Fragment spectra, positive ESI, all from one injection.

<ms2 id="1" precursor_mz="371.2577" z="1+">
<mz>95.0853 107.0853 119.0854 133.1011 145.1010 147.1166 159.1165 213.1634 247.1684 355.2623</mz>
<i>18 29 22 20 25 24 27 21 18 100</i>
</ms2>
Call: Composition C24H35O3+; not identified further. Class: Steroids and steroid derivatives. Possibly formed in the source. Estimated probability 1.00. Eluted at 260 s.
Fragment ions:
95.0853 C7H11+
107.0853 C8H11+
119.0854 C9H11+
133.1011 C10H13+
145.1010 C11H13+
147.1166 C11H15+
159.1165 C12H15+
213.1634 C16H21+
247.1684 C16H23O2+

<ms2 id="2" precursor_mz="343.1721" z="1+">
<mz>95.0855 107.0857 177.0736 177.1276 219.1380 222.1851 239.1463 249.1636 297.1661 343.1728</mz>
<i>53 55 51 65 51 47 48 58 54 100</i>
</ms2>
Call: Mass differences fit CH2O2 to 297.1661. Fragments with one fitting formula: 107.0857 C8H11+, 95.0855 C7H11+. Eluted at 253 s.

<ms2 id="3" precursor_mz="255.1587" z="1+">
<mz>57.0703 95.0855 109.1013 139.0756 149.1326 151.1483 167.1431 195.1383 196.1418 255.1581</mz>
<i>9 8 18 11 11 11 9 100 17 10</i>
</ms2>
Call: Ion C14H23O4+, likely [M+H]+ of C14H22O4; structure open. Estimated probability 0.89. Eluted at 257 s.
Fragment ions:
57.0703 C4H9+
95.0855 C7H11+
109.1013 C8H13+
139.0756 C8H11O2+
149.1326 C11H17+
151.1483 C11H19+
167.1431 C11H19O+ (C3H4O3 lost)
195.1383 C12H19O2+ (C2H4O2 lost)
255.1581 precursor

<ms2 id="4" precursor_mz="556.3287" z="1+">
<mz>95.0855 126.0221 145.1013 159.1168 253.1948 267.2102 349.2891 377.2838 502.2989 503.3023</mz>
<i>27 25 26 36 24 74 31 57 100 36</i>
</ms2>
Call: Ion C29H50NO7S+, likely [M+H]+ of C29H49NO7S; structure open. Class: Steroids and steroid derivatives. Estimated probability 0.86. Eluted at 249 s.
Fragment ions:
95.0855 C7H11+
126.0221 C2H8NO3S+
145.1013 C11H13+
159.1168 C12H15+
253.1948 C19H25+
267.2102 C20H27+
349.2891 C26H37+
377.2838 C27H37O+
502.2989 C29H44NO4S+ (3 H2O lost)

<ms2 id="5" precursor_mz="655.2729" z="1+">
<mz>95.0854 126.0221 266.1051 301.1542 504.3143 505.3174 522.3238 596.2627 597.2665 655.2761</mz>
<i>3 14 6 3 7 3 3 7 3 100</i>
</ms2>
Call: Fragments with one fitting formula: 95.0854 C7H11+. Eluted at 258 s.

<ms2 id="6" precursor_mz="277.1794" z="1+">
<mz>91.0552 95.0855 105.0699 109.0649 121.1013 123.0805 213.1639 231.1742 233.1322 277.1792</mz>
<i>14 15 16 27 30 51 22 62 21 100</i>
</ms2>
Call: [M+H]+ of C17H24O3; best candidate, uncertain: 13-Keto-8(14)-Podocarpen-18-oic acid, CC1(C(=O)O)CCCC2(C)C3CCC(=O)C=C3CCC12. Estimated probability 0.61. Eluted at 246 s.
Ranked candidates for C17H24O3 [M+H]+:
13-Keto-8(14)-Podocarpen-18-oic acid, CC1(C(=O)O)CCCC2(C)C3CCC(=O)C=C3CCC12, p=0.61
other, p=0.39
Fragment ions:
91.0552 C7H7+
95.0855 C7H11+
105.0699 C8H9+
109.0649 C7H9O+
121.1013 C9H13+
123.0805 C8H11O+
213.1639 C16H21+ (CH2O2 + H2O lost)
231.1742 C16H23O+ (CH2O2 lost)
277.1792 precursor

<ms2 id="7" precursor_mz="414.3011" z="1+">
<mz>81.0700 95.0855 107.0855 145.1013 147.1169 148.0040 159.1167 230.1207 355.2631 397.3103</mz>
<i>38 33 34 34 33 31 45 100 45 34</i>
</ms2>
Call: Composition C26H40NO3+; not identified further. Class: Steroids and steroid derivatives. Estimated probability 1.00. Eluted at 251 s.
Fragment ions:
81.0700 C6H9+
95.0855 C7H11+
107.0855 C8H11+
145.1013 C11H13+
147.1169 C11H15+
159.1167 C12H15+
355.2631 C24H35O2+ (C2H5NO lost)

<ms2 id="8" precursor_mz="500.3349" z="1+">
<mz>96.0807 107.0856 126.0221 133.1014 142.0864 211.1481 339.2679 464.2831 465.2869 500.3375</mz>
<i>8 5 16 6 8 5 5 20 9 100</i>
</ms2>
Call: Fragments with one fitting formula: 133.1014 C10H13+, 107.0856 C8H11+, 96.0807 C6H10N+. Eluted at 249 s.

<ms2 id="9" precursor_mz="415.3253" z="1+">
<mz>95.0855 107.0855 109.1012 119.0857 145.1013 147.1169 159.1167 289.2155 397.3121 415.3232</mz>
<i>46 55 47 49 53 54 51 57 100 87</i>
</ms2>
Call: Fragments with one fitting formula: 159.1167 C12H15+, 147.1169 C11H15+, 145.1013 C11H13+, 119.0857 C9H11+, 109.1012 C8H13+, 107.0855 C8H11+, 95.0855 C7H11+. Eluted at 255 s.

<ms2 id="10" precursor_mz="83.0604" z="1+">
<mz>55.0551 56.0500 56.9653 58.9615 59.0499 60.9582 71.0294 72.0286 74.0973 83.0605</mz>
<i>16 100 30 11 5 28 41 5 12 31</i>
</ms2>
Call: [M+H]+ of C4H6N2; best candidate, uncertain: Fomepizole, Cc1cn[nH]c1. Eluted at 266 s.

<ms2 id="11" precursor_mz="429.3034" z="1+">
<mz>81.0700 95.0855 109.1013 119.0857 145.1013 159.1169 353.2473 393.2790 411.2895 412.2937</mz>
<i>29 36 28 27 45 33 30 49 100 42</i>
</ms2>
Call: Fragments with one fitting formula: 159.1169 C12H15+, 145.1013 C11H13+, 119.0857 C9H11+, 109.1013 C8H13+, 95.0855 C7H11+, 81.0700 C6H9+. Eluted at 258 s.

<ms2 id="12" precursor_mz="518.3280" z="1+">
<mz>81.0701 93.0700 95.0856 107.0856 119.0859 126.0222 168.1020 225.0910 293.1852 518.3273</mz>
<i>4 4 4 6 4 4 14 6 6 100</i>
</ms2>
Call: Ion formula probably C30H48NO4S+. A better scan would help confirm this. Estimated probability 0.77. Eluted at 271 s.
Fragment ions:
81.0701 C6H9+
93.0700 C7H9+
95.0856 C7H11+
107.0856 C8H11+
119.0859 C9H11+
126.0222 C2H8NO3S+
168.1020 C9H14NO2+
225.0910 C15H13O2+
518.3273 precursor

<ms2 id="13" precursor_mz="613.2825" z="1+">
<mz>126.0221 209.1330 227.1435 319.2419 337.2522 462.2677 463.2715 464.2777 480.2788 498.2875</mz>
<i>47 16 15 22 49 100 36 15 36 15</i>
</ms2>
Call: [M+NH4]+ of C26H45NO10S2; a weak lead is 3-Sulfocholyltaurine, CC(CCC(=O)NCCS(=O)(=O)O)C1CCC2C3C(O)CC4CC(OS(=O)(=O)O)CCC4(C)C3CC(O)C12C or something close to it. Class: Steroids and steroid derivatives. Estimated probability 0.52. Eluted at 255 s.
Ranked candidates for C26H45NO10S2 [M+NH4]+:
3-Sulfocholyltaurine, CC(CCC(=O)NCCS(=O)(=O)O)C1CCC2C3C(O)CC4CC(OS(=O)(=O)O)CCC4(C)C3CC(O)C12C, p=0.28
CC(CCC(=O)NCCS(=O)(=O)O)C1CCC2C3C(OS(=O)(=O)O)CC4CC(O)CCC4(C)C3CC(O)C12C, p=0.14
CC(CCC(=O)NCCS(=O)(=O)O)C1CCC2C3C(O)CC4CC(O)CCC4(C)C3CC(OS(=O)(=O)O)C12C (in silico), p=0.03
other, p=0.55
Fragment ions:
126.0221 C2H8NO3S+
227.1435 C16H19O+

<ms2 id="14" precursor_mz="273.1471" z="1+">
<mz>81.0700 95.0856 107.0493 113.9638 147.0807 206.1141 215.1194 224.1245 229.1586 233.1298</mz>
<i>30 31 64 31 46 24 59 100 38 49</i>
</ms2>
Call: Mass differences fit CO2 to 229.1586. Fragments with one fitting formula: 95.0856 C7H11+, 81.0700 C6H9+. Eluted at 248 s.

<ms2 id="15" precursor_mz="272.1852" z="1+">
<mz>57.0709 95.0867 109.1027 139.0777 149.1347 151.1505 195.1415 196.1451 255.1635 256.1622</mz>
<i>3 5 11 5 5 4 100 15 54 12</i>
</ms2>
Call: Ion formula probably C14H26NO4+. A better scan would help confirm this. Some main peaks are unassigned, so the spectrum may be mixed. Eluted at 257 s.

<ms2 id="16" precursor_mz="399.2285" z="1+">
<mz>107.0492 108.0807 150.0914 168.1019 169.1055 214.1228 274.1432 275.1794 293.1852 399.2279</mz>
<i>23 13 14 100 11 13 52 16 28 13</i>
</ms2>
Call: Ion C23H31N2O4+, likely [M+H]+ of C23H30N2O4; structure open. Estimated probability 0.83. Eluted at 244 s.
Fragment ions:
107.0492 C7H7O+
108.0807 C7H10N+
150.0914 C9H12NO+
168.1019 C9H14NO2+
214.1228 C14H16NO+
274.1432 C16H20NO3+
275.1794 C21H23+
293.1852 C16H25N2O3+
399.2279 precursor

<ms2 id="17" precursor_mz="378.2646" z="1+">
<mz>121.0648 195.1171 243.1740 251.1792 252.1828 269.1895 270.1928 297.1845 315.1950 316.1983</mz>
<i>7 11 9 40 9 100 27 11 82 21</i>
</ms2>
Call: Ion C22H36NO4+, likely [M+NH4]+ of C22H32O4; structure open. Class: Prenol lipids. Estimated probability 0.86. Eluted at 244 s.
Fragment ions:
121.0648 C8H9O+
195.1171 C15H15+
243.1740 C17H23O+
251.1792 C19H23+
269.1895 C19H25O+
297.1845 C20H25O2+ (C2H11NO2 lost)
315.1950 C20H27O3+ (C2H9NO lost)

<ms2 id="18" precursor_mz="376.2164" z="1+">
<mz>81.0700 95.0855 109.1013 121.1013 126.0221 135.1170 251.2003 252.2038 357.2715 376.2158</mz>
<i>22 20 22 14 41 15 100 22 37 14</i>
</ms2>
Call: Fragments with one fitting formula: 135.1170 C10H15+, 121.1013 C9H13+, 109.1013 C8H13+, 95.0855 C7H11+, 81.0700 C6H9+. Eluted at 267 s.

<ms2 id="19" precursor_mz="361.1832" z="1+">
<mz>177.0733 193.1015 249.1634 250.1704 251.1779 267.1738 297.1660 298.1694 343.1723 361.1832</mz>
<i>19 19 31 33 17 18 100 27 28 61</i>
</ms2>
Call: Formula candidates: C21H29O3S+ (score 0.48, explains 82%). Mass differences fit H2O to 343.1723, CH2O2 + H2O to 297.1660. Eluted at 250 s.

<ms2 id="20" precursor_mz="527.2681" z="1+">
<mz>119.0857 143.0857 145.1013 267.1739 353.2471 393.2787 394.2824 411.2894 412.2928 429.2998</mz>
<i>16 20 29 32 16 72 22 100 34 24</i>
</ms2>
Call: Ion C27H43O8S+, likely [M+H]+ of C27H42O8S; structure open. Class: Steroids and steroid derivatives. Estimated probability 0.76. Eluted at 256 s.
Fragment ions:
119.0857 C9H11+
143.0857 C11H11+
145.1013 C11H13+
267.1739 C19H23O+
353.2471 C24H33O2+
429.2998 C27H41O4+ (H2O4S lost)

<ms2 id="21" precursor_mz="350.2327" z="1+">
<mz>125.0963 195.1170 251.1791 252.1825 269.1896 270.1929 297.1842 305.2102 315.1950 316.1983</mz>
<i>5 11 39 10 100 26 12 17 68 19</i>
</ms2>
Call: [M+NH4]+ of C20H28O4; a weak lead is CC(C)(O)c1ccc2c(c1)C(O)CC1C(C)(C(=O)O)CCCC21C or something close to it. Estimated probability 0.65. Eluted at 246 s.
Ranked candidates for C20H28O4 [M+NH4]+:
CC(C)(O)c1ccc2c(c1)C(O)CC1C(C)(C(=O)O)CCCC21C, p=0.28
CC(CO)c1ccc2c(c1)C(O)CC1C(C)(C(=O)O)CCCC21C, p=0.12
1beta,7beta-Dihydroxydehydroabietic acid, CC(C)c1ccc2c(c1)C(O)CC1C(C)(C(=O)O)CCC(O)C21C, p=0.05
CC(C)(O)c1ccc2c(c1)CCC1C(C)(C(=O)O)CCC(O)C21C, p=0.03
CC(O)(CO)c1ccc2c(c1)CCC1C(C)(C(=O)O)CCCC21C, p=0.03
other, p=0.49
Fragment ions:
125.0963 C8H13O+
251.1791 C19H23+ (CH9NO4 lost)
269.1896 C19H25O+ (CH7NO3 lost)
297.1842 C20H25O2+ (2 H2O + NH3 lost)
305.2102 C19H29O3+ (CH3NO lost)
315.1950 C20H27O3+ (H2O + NH3 lost)

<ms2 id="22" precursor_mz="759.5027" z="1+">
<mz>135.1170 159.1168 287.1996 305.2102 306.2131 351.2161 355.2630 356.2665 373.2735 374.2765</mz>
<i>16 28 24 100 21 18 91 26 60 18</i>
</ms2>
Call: Fragments with one fitting formula: 159.1168 C12H15+, 135.1170 C10H15+. Eluted at 248 s.

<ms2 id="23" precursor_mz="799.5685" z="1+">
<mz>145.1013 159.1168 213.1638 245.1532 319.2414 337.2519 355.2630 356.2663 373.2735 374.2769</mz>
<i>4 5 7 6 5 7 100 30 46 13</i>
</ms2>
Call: Ion formula probably C48H79O9+. Another ion of the same compound would help confirm this. Estimated probability 0.81. Eluted at 262 s.
Fragment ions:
145.1013 C11H13+
159.1168 C12H15+
213.1638 C16H21+
245.1532 C16H21O2+
319.2414 C24H31+
337.2519 C24H33O+
355.2630 C24H35O2+
373.2735 C24H37O3+

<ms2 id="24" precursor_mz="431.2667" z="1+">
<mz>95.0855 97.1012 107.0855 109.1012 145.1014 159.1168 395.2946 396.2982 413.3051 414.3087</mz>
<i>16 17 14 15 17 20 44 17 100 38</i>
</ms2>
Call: Fragments with one fitting formula: 159.1168 C12H15+, 145.1014 C11H13+, 109.1012 C8H13+, 107.0855 C8H11+, 97.1012 C7H13+, 95.0855 C7H11+. Eluted at 267 s.

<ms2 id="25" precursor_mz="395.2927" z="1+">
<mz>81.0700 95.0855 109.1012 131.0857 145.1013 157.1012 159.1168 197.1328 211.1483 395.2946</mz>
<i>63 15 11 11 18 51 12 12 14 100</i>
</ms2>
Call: Ion formula probably C27H39O2+. A better scan would help confirm this. Estimated probability 0.81. Eluted at 266 s.
Fragment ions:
81.0700 C6H9+
95.0855 C7H11+
109.1012 C8H13+
131.0857 C10H11+
145.1013 C11H13+
157.1012 C12H13+
159.1168 C12H15+
197.1328 C15H17+
211.1483 C16H19+
395.2946 precursor

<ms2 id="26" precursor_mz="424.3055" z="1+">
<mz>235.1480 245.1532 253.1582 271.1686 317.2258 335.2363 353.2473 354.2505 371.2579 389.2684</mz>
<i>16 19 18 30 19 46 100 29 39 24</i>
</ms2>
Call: [M+NH4]+ of C24H38O5; best candidate, uncertain: 7-Ketodeoxycholic acid, CC(CCC(=O)O)C1CCC2C3C(=O)CC4CC(O)CCC4(C)C3CC(O)C12C. Class: Steroids and steroid derivatives. Estimated probability 0.67. Eluted at 243 s.
Ranked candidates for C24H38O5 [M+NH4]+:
7-Ketodeoxycholic acid, CC(CCC(=O)O)C1CCC2C3C(=O)CC4CC(O)CCC4(C)C3CC(O)C12C, p=0.67
other, p=0.33
Fragment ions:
335.2363 C24H31O+ (H11NO4 lost)
353.2473 C24H33O2+ (H9NO3 lost)
371.2579 C24H35O3+ (2 H2O + NH3 lost)
389.2684 C24H37O4+ (H2O + NH3 lost)

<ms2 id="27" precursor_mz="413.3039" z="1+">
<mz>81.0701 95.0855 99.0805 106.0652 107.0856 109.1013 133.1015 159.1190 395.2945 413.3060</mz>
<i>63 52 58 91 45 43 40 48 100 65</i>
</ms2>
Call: Ion C27H41O3+, likely [M+H-2H2O]+ of C27H44O5; structure open. Estimated probability 0.85. Eluted at 259 s.
Ranked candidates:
Calcipotriol, C=C1C(=CC=C2CCCC3(C)C2CCC3C(C)C=CC(O)C2CC2)CC(O)CC1O as [M+H]+, p=0.19
7beta,12alpha-Dihydroxy-3-oxo-5beta-cholestan-26-oic acid, CC(CCCC(C)C1CCC2C3C(O)CC4CC(=O)CCC4(C)C3CC(O)C12C)C(=O)O as [M+H-2H2O]+, p=0.08
other, p=0.73
Fragment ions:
81.0701 C6H9+
95.0855 C7H11+
99.0805 C6H11O+
107.0856 C8H11+
109.1013 C8H13+
133.1015 C10H13+
395.2945 C27H39O2+ (H2O lost)
413.3060 precursor

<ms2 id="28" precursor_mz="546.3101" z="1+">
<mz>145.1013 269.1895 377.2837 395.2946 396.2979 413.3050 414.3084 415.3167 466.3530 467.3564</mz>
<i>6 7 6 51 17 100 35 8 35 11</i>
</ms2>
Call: Ion formula probably C27H48NO8S+. A better scan would help confirm this. Eluted at 267 s.

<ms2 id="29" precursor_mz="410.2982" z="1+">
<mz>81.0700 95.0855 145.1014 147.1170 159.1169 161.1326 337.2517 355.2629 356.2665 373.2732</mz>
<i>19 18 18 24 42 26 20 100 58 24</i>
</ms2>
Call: [M+H]+ of C24H40O5; probably Muricholic acid, CC(CCC(=O)O)C1CCC2C3C(O)C(O)C4CC(O)CCC4(C)C3CCC12C or a near isomer. Class: Steroids and steroid derivatives. What was isolated is the M+1 isotope of that ion. Estimated probability 0.86. Eluted at 256 s.

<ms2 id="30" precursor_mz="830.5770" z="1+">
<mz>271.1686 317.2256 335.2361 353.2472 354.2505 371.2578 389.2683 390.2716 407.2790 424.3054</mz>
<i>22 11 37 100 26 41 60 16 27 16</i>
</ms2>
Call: [2M+NH4]+ of C24H38O5; probably 3-Dehydrocholic acid, CC(CCC(=O)O)C1CCC2C3C(O)CC4CC(=O)CCC4(C)C3CC(O)C12C or a near isomer. Class: Steroids and steroid derivatives. Another ion of the same compound would help confirm this. Estimated probability 0.77. Eluted at 245 s.
Fragment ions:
271.1686 C18H23O2+
317.2256 C24H29+
335.2361 C24H31O+
353.2472 C24H33O2+
371.2578 C24H35O3+
389.2683 C24H37O4+
407.2790 C24H39O5+
424.3054 C24H42NO5+

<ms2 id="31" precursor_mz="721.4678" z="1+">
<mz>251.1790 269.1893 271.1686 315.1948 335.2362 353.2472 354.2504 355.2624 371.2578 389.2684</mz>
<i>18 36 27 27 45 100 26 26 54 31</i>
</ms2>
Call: Ion formula probably C44H65O8+. Another ion of the same compound would help confirm this. Estimated probability 0.79. Eluted at 246 s.
Fragment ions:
251.1790 C19H23+
269.1893 C19H25O+
271.1686 C18H23O2+
315.1948 C20H27O3+
335.2362 C24H31O+
353.2472 C24H33O2+
355.2624 C24H35O2+
371.2578 C24H35O3+
389.2684 C24H37O4+

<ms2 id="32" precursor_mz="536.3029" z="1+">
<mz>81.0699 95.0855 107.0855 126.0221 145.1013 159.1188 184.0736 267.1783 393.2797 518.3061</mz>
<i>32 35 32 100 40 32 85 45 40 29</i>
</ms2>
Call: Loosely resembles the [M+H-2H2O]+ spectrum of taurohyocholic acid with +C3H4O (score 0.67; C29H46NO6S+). Fragments with one fitting formula: 145.1013 C11H13+, 107.0855 C8H11+, 95.0855 C7H11+, 81.0699 C6H9+. Eluted at 260 s.

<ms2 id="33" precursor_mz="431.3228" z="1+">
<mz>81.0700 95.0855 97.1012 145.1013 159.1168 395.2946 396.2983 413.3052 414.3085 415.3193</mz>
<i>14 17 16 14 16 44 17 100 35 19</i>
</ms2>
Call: Fragments with one fitting formula: 159.1168 C12H15+, 145.1013 C11H13+, 97.1012 C7H13+, 95.0855 C7H11+, 81.0700 C6H9+. Eluted at 268 s.

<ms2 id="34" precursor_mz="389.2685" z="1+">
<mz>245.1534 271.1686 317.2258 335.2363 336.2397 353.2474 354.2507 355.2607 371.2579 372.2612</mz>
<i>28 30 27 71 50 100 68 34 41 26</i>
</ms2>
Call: [M+H-H2O]+ of C24H38O5; best candidate, uncertain: 7-Ketodeoxycholic acid, CC(CCC(=O)O)C1CCC2C3C(=O)CC4CC(O)CCC4(C)C3CC(O)C12C. Class: Steroids and steroid derivatives. Estimated probability 0.65. Eluted at 245 s.
Ranked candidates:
7-Ketodeoxycholic acid, CC(CCC(=O)O)C1CCC2C3C(=O)CC4CC(O)CCC4(C)C3CC(O)C12C as [M+H-H2O]+, p=0.65
3,12-Diketocholanic acid, CC(CCC(=O)O)C1CCC2C3CCC4CC(=O)CCC4(C)C3CC(=O)C12C as [M+H]+, p=0.08
other, p=0.27
Fragment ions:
245.1534 C16H21O2+
271.1686 C18H23O2+
317.2258 C24H29+ (H8O4 lost)
335.2363 C24H31O+ (3 H2O lost)
353.2474 C24H33O2+ (2 H2O lost)
371.2579 C24H35O3+ (H2O lost)

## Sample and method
Sample origin: Mus musculus
MS platform: Q-Exactive
Preparation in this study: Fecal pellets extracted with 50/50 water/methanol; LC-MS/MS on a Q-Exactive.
Sample: treatment: intermittent hypoxia (IHH); setting: In chamber; genotype: LDLR knockout; time: collection 2; extract: 50/50 water/methanol; dose: 4 weeks; material: feces; latitude and longitude as deposited: 32.84 N, 117.26 W; cage: 9; medium: high-fat diet
Study: Mouse Fecal Metabolites
MassIVE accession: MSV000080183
